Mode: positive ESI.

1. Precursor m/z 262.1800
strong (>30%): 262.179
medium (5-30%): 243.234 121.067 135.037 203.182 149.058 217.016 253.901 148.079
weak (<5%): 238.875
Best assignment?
Best ion formula, uncertain: C16H24NO2+. A better scan would help confirm this. Elutes at 727 s.

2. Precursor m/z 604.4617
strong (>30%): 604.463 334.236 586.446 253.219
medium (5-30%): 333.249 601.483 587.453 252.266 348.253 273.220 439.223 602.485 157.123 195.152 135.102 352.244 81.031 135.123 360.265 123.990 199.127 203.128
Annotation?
Best ion formula, uncertain: C33H66NO6S+. Elutes at 722 s.

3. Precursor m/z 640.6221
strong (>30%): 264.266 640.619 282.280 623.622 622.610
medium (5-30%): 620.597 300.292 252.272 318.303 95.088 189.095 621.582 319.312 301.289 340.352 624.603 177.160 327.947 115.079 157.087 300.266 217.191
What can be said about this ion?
A weak lead: Cer 40:0;O3, C40H81NO4, [M+H]+. Estimated probability 0.57. Elutes at 725 s.
Peak formulas, by exact mass: 264.266 = C18H34N+; 282.280 = C18H36NO+; 300.266 = C21H34N+; 301.289 = C22H37+; 622.610 = C40H80NO3+ (loss of H2O); 640.619 = C40H82NO4+ precursor

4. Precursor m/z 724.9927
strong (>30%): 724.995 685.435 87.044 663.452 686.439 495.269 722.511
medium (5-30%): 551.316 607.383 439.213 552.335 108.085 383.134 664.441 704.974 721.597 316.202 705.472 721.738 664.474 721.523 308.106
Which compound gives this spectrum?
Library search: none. No formula scored well. Elutes at 736 s.

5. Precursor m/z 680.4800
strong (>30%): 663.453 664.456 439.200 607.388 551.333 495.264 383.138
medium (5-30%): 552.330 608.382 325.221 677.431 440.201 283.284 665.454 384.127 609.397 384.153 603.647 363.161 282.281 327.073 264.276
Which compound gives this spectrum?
Best ion formula, uncertain: C42H67NO4P+. Class: Organic phosphoric acids and derivatives. Estimated probability 0.63. Elutes at 698 s.
Peak formulas, by exact mass: 282.281 = C18H36NO+; 383.138 = C22H24O4P+; 439.200 = C26H32O4P+; 495.264 = C30H40O4P+; 607.388 = C38H56O4P+ (loss of C4H11N); 608.382 = C37H55NO4P+ (loss of C5H12); 663.453 = C42H64O4P+ (loss of NH3)

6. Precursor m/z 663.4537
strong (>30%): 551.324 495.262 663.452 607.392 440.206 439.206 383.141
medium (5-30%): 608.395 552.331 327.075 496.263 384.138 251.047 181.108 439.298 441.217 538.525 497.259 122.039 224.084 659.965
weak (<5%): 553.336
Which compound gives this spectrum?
Best ion formula, uncertain: C42H64O4P+. Class: Organic phosphoric acids and derivatives. Estimated probability 0.59. Elutes at 695 s.
Peak formulas, by exact mass: 327.075 = C18H16O4P+; 383.141 = C22H24O4P+; 439.206 = C26H32O4P+; 441.217 = C26H34O4P+; 495.262 = C30H40O4P+; 551.324 = C34H48O4P+; 607.392 = C38H56O4P+ (loss of C4H8); 663.452 = C42H64O4P+ precursor

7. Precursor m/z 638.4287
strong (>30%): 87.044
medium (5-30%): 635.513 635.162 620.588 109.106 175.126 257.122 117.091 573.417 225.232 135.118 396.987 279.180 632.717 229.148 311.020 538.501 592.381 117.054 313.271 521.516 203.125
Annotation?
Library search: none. No formula scored well. Elutes at 690 s.

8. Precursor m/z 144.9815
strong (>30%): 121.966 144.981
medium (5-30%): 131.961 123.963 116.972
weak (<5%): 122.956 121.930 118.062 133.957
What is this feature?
Likely inorganic or metal-containing ion. Estimated probability 0.80. Elutes at 742 s.

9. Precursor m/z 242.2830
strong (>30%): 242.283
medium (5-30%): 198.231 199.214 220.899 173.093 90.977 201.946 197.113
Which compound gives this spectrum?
Best ion formula, uncertain: C16H36N+. Elutes at 703 s.

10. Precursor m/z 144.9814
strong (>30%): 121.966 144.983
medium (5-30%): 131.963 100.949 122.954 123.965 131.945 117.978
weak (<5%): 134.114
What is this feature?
Likely inorganic or metal-containing ion. Estimated probability 0.80. Elutes at 708 s.

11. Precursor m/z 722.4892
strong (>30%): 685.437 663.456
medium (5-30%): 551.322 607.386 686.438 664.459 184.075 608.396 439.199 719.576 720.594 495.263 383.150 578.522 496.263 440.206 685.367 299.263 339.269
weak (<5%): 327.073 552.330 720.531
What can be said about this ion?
Best ion formula, uncertain: C39H74KNO6P+. This ion alone may not settle the call. Elutes at 699 s.

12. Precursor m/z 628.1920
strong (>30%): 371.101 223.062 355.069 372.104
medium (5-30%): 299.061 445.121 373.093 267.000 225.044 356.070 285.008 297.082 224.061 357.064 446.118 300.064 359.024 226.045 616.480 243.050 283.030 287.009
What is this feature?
Likely siloxane background ion. Estimated probability 0.95. Elutes at 684 s.

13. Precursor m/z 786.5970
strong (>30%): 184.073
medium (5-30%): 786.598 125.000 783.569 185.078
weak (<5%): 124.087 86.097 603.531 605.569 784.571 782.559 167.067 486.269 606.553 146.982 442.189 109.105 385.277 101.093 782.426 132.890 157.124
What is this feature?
Ion formula C44H85NO8P+; adduct and structure open. Class: Glycerophospholipids. A better scan would help confirm this. Estimated probability 0.92. Elutes at 683 s.
Peak formulas, by exact mass: 125.000 = C2H6O4P+; 184.073 = C5H15NO4P+; 786.598 = C44H85NO8P+ precursor

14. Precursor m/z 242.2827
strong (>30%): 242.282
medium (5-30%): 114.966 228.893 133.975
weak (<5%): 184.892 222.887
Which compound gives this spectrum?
Best ion formula, uncertain: C16H36N+. A better scan would help confirm this. Elutes at 726 s.

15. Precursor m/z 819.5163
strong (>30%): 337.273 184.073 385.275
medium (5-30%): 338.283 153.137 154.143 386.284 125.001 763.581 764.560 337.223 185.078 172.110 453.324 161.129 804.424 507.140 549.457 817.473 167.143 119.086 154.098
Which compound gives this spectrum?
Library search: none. No formula scored well. Elutes at 719 s.

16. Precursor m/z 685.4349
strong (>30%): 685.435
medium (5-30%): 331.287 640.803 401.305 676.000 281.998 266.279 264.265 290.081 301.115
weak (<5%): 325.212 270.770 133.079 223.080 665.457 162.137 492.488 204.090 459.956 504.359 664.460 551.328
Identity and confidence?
Ion formula C42H63NaO4P+; adduct and structure open. This ion alone may not settle the call. Elutes at 686 s.

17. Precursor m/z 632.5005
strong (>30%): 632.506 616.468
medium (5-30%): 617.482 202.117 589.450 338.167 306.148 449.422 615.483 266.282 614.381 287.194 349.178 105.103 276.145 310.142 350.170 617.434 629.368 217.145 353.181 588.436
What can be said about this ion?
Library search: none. No formula scored well. Elutes at 703 s.

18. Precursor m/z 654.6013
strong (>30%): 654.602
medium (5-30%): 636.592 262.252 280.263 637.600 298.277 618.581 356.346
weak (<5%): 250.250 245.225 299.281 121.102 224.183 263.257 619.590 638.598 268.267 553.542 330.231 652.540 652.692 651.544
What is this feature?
Probably Cer 40:1;O4, C40H79NO5, as [M+H]+. Estimated probability 0.75. Elutes at 739 s.
Peak formulas, by exact mass: 121.102 = C9H13+; 245.225 = C18H29+; 250.250 = C17H32N+; 262.252 = C18H32N+; 280.263 = C18H34NO+; 618.581 = C40H76NO3+ (loss of 2 H2O); 636.592 = C40H78NO4+ (loss of H2O); 654.602 = C40H80NO5+ precursor

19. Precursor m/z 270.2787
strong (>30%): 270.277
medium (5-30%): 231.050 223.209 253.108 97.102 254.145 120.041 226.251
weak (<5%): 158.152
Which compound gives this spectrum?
Best ion formula, uncertain: C17H36NO+. A better scan would help confirm this. Elutes at 711 s.

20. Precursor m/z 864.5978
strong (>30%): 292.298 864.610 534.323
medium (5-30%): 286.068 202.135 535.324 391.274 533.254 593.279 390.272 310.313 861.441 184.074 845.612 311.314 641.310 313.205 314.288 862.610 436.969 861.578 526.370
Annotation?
Best ion formula, uncertain: C45H87NO12P+. Estimated probability 0.54. Elutes at 723 s.
Peak formulas, by exact mass: 184.074 = C5H15NO4P+; 286.068 = C8H17NO8P+; 292.298 = C20H38N+

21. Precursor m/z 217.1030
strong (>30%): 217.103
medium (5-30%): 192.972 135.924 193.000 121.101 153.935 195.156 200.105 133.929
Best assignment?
Likely inorganic or metal-containing ion. A better scan would help confirm this. Estimated probability 0.74. Elutes at 731 s.

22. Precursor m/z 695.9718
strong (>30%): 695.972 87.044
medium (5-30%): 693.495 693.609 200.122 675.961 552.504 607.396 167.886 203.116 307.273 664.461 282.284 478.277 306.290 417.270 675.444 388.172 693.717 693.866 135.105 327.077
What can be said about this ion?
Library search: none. No formula scored well. Neutral losses: HF to 675.961. Elutes at 722 s.

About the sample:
Acquired on: maXis
Run type: blank
Project: CalTech murine model autism study
